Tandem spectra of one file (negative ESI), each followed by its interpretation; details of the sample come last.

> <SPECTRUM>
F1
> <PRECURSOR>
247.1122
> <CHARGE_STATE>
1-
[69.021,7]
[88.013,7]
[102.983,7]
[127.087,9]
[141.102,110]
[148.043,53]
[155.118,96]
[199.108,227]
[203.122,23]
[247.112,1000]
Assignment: Likely CSCCC(NC(=O)C(N)C(C)C)C(=O)O or a close isomer (C10H20N2O3S, [M-H]-). It comes off at 143 s. Energy setting: 57.
Fragment ions: 141.102 C7H13N2O-; 148.043 C5H10NO2S- (loss of C5H9NO); 155.118 C8H15N2O- (loss of C2H4O2S); 199.108 C9H15N2O3- (loss of CH4S); 203.122 C9H19N2OS- (loss of CO2); 247.112 C10H19N2O3S- precursor
Structure candidates for C10H20N2O3S [M-H]-, most likely first: CSCCC(NC(=O)C(N)C(C)C)C(=O)O, p=0.84; none of these, p=0.16

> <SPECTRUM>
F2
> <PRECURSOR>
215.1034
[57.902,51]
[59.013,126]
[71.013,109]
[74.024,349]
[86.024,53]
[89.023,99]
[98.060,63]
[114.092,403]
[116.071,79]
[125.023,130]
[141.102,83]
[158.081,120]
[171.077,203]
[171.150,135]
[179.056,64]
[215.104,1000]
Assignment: C9H15N2O4-; most likely C9H16N2O4 as [M-H]-. No structure assigned. The spectrum may be mixed. It comes off at 144 s. Energy setting: 57.
Fragment ions: 59.013 C2H3O2-; 71.013 C3H3O2-; 74.024 C2H4NO2-; 86.024 C3H4NO2-; 89.023 C3H5O3-; 98.060 C5H8NO-; 114.092 C6H12NO-; 116.071 C5H10NO2- (loss of C4H5NO2); 125.023 C6H5O3- (loss of C3H10N2O); 141.102 C7H13N2O- (loss of C2H2O3); 158.081 C7H12NO3- (loss of C2H3NO); 171.077 C7H11N2O3- (loss of C2H4O); 215.104 C9H15N2O4- precursor

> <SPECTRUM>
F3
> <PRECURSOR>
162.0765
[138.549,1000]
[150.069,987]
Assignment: Tentative composition C6H12NO4-. Another ion of the same compound would help confirm this. Some main peaks are unassigned, so the spectrum may be mixed. It comes off at 144 s. Energy setting: 57.

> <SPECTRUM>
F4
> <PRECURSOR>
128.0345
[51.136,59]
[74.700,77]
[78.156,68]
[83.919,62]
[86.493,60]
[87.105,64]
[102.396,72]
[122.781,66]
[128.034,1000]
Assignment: Tentative composition C5H6NO3-. A better scan would help confirm this. It comes off at 144 s. Energy setting: 57.

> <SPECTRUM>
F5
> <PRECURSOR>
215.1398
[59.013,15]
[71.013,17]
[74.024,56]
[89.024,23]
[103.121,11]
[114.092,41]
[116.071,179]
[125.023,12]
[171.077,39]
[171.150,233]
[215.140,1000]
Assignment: [M-H]- of C10H20N2O3; a weak lead is Valylvaline, CC(C)C(N)C(=O)NC(C(=O)O)C(C)C or something close to it. Class: Carboxylic acids and derivatives. The spectrum may be mixed. It comes off at 144 s. Energy setting: 57.
Fragment ions: 59.013 C2H3O2-; 71.013 C3H3O2-; 74.024 C2H4NO2-; 89.024 C3H5O3-; 114.092 C6H12NO-; 116.071 C5H10NO2- (loss of C5H9NO); 171.077 C7H11N2O3- (loss of C3H8); 171.150 C9H19N2O- (loss of CO2); 215.140 C10H19N2O3- precursor
Structure candidates for C10H20N2O3 [M-H]-, most likely first: Valylvaline, CC(C)C(N)C(=O)NC(C(=O)O)C(C)C, p=0.54; 2-(5-aminopentanoylamino)-3-methylbutanoic acid, CC(C)C(NC(=O)CCCCN)C(=O)O, p=0.08; 3-methyl-2-[[2-(propan-2-ylamino)acetyl]amino]butanoic acid, CC(C)NCC(=O)NC(C(=O)O)C(C)C, p=0.03; none of these, p=0.35

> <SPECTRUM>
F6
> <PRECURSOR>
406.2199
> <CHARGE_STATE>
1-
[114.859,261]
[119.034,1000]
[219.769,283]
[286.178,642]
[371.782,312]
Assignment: Tentative composition C15H37NO9P-. A better scan would help confirm this. It comes off at 145 s. Energy setting: 57.
Fragment ions: 119.034 C4H7O4-; 286.178 C11H29NO5P-

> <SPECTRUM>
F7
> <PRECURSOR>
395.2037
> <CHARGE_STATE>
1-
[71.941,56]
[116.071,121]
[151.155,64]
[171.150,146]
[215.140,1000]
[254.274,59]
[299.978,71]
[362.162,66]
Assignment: Losses from the precursor: C6H12O6 to 215.140. It comes off at 145 s. Energy setting: 57.

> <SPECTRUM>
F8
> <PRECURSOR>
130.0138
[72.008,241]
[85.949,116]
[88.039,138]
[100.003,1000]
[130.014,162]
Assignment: C4H4NO4-; most likely C4H5NO4 as [M-H]-. No structure assigned. The spectrum may be mixed. It comes off at 145 s. Energy setting: 57.
Fragment ions: 72.008 C2H2NO2- (loss of C2H2O2); 100.003 C3H2NO3- (loss of CH2O); 130.014 C4H4NO4- precursor

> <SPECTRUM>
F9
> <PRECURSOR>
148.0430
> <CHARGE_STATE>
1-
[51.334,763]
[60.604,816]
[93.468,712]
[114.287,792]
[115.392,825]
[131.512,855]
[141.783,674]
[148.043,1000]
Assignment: Tentative composition C5H10NO2S-. A better scan would help confirm this. Some main peaks are unassigned, so the spectrum may be mixed. It comes off at 145 s. Energy setting: 57.

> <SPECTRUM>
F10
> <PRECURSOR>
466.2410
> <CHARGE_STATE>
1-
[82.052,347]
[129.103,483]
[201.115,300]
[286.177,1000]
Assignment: Tentative composition C17H41NO11P-. Another ion of the same compound would help confirm this. It comes off at 146 s. Energy setting: 57.
Fragment ions: 286.177 C11H29NO5P-

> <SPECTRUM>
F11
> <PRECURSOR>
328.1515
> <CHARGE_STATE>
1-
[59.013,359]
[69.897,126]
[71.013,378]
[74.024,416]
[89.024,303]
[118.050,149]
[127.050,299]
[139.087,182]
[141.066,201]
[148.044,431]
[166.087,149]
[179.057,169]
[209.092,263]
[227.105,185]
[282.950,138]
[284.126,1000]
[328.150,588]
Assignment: Likely metal adduct ion. It comes off at 146 s. Energy setting: 57.

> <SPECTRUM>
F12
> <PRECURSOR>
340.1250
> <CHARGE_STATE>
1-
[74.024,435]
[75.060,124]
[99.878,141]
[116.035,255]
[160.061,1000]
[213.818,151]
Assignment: Losses from the precursor: C6H12O6 to 160.061. It comes off at 146 s. Energy setting: 57.

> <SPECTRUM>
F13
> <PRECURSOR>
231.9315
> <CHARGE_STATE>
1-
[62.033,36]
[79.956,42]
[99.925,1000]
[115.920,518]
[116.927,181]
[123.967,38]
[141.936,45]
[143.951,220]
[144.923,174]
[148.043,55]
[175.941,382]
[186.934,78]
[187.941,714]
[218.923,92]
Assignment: Likely inorganic or metal-containing ion. It comes off at 147 s. Energy setting: 57.

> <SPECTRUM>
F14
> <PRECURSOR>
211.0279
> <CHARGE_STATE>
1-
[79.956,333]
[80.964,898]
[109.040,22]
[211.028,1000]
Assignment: C6H11O6S-; most likely C6H12O6S as [M-H]-. No structure assigned. It comes off at 147 s. Energy setting: 57.
Fragment ions: 80.964 HO3S-; 211.028 C6H11O6S- precursor

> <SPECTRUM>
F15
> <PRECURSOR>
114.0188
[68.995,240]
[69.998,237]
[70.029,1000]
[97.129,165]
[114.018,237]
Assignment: C4H4NO3-; most likely C4H5NO3 as [M-H]-. No structure assigned. It comes off at 147 s. Energy setting: 57.
Fragment ions: 70.029 C3H4NO- (loss of CO2); 114.018 C4H4NO3- precursor
Structure candidates for C4H5NO3 [M-H]-, most likely first: Maleamic acid, NC(=O)C=CC(=O)O, p=0.37; 4-hydroxyiminobut-2-enoic acid, O=C(O)C=CC=NO, p=0.05; 4-oxoazetidine-2-carboxylic acid, O=C1CC(C(=O)O)N1, p=0.05; none of these, p=0.53

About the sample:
Instrument: Thermo Q Exactive HF hybrid Orbitrap
Preparation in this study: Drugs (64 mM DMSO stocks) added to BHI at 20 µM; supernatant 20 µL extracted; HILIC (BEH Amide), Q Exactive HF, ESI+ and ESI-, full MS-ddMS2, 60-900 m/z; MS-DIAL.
This injection: treatment: Trihexyphenidylhydrochloride; run type: medium control; medium: Brain Heart Infusion; material: bacterial growth medium; dose: 20 µM
Data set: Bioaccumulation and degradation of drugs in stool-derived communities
